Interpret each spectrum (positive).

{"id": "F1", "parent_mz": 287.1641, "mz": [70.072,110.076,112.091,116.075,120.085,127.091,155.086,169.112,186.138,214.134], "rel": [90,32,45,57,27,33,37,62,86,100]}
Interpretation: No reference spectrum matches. No formula scored well. It comes off at 3.0 min.

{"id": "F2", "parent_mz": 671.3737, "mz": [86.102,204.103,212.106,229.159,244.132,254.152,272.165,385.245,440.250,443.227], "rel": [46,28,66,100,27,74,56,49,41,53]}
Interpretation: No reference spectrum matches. No formula scored well. It comes off at 3.5 min.

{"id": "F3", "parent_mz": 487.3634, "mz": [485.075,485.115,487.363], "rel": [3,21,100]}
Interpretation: Ion formula probably C25H52NaO7+. Another ion of the same compound would help confirm this. It comes off at 6.7 min.

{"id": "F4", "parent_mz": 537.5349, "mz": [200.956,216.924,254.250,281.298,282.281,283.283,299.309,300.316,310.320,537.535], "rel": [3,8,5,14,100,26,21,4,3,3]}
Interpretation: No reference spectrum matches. Formula candidates: C34H69N2O2+ (34% of fragment height). It comes off at 9.7 min.

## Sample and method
Organism or sample type: Staphylococcus aureus
Mass spectrometer: maXis
Preparation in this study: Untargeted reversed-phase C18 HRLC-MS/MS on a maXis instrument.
Sample: medium: CA-MHB; method: RP-C18 untargeted HRLC-MS/MS, maXis
Study: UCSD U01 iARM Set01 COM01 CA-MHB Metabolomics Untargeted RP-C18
